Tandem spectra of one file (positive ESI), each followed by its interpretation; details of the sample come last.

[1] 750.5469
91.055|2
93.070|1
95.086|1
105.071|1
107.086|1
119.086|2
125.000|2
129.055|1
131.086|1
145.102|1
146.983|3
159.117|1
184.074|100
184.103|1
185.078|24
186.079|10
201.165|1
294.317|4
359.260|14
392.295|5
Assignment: Tentative composition C43H77NO7P+. Class: Glycerophospholipids. Retention 1261 s.
Peak assignments: 184.074 C5H15NO4P+ | 294.317 C20H40N+ | 359.260 C23H35O3+ | 392.295 C20H43NO4P+

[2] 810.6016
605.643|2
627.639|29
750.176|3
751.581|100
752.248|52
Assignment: Composition C44H86NNaO8P+; not identified further. This scan alone may not settle the call. Retention 1332 s.

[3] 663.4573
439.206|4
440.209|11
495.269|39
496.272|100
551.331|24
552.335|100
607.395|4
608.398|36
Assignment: [M+H]+ of C42H63O4P, probably Tris(2,4-di-tert-butylphenyl)phosphate, CC(C)(C)c1ccc(OP(=O)(Oc2ccc(C(C)(C)C)cc2C(C)(C)C)Oc2ccc(C(C)(C)C)cc2C(C)(C)C)c(C(C)(C)C)c1. Retention 1284 s.

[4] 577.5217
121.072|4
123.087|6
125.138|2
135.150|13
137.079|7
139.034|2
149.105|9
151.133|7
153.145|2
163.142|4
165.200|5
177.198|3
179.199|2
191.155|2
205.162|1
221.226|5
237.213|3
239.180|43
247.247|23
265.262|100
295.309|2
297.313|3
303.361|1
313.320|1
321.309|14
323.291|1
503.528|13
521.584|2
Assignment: Composition C37H69O4+; not identified further. This scan alone may not settle the call. Much of the strong signal is not assigned to this ion. Retention 1262 s.

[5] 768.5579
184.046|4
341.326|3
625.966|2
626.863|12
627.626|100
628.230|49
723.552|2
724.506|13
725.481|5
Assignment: Tentative composition C43H79NO8P+. Much of the strong signal is not assigned to this ion. Retention 1273 s.

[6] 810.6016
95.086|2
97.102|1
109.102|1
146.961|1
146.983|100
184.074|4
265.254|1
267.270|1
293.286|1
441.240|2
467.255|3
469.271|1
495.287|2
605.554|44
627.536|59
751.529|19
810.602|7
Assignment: Composition C44H86NNaO8P+; not identified further. This scan alone may not settle the call. Retention 1332 s.
Peak assignments: 146.983 C2H5NaO4P+ | 605.554 C39H73O4+ | 627.536 C39H72NaO4+ | 751.529 C41H77NaO8P+ (loss of C3H9N) | 810.602 C44H86NNaO8P+ (precursor)

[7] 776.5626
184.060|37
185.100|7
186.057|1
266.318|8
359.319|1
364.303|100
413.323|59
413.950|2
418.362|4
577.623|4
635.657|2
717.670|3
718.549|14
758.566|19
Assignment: Tentative composition C45H79NO7P+. This scan alone may not settle the call. Retention 1264 s.

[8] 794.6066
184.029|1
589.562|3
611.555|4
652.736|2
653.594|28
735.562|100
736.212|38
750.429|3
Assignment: Composition C44H86NNaO7P+; not identified further. This scan alone may not settle the call. Retention 1314 s.

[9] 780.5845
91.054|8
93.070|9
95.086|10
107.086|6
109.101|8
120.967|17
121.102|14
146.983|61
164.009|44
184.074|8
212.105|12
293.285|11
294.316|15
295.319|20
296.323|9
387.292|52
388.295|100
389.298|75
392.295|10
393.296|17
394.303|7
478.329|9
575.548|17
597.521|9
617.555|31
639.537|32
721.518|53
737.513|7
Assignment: Small ions: 121.102 C9H13+, 107.086 C8H11+, 93.070 C7H9+, 91.054 C7H7+. Formula: undetermined. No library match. Retention 1329 s.

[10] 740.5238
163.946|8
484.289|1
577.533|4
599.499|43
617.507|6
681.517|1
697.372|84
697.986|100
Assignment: Composition C39H76NNaO8P+; not identified further. This scan alone may not settle the call. Much of the strong signal is not assigned to this ion. Retention 1262 s.

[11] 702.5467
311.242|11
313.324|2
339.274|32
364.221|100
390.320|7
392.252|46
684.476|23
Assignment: Composition C39H77NO7P+; not identified further. This scan alone may not settle the call. Retention 1331 s.

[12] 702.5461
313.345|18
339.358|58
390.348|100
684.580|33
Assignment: Tentative composition C39H77NO7P+. This scan alone may not settle the call. Retention 1313 s.

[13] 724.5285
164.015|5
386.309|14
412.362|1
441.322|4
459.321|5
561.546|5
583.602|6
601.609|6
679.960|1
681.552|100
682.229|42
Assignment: Composition C39H76NNaO7P+; not identified further. This scan alone may not settle the call. Retention 1316 s.

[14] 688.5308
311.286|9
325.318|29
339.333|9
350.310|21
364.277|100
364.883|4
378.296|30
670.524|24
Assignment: Tentative composition C38H75NO7P+. Retention 1272 s.

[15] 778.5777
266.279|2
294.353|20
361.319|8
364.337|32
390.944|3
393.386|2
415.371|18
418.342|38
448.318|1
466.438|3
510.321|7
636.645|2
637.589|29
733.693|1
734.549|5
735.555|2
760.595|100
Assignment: Tentative composition C45H81NO7P+. Much of the strong signal is not assigned to this ion. Retention 1326 s.

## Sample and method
Source: Homo sapiens
Instrument: LTQ Orbitrap Velos
Study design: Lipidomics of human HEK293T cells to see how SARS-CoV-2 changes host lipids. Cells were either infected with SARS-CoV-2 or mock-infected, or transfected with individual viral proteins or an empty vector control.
Sample metadata: time: 48 h; treatment: GFP plasmid; strain: HEK293T; material: cells
Data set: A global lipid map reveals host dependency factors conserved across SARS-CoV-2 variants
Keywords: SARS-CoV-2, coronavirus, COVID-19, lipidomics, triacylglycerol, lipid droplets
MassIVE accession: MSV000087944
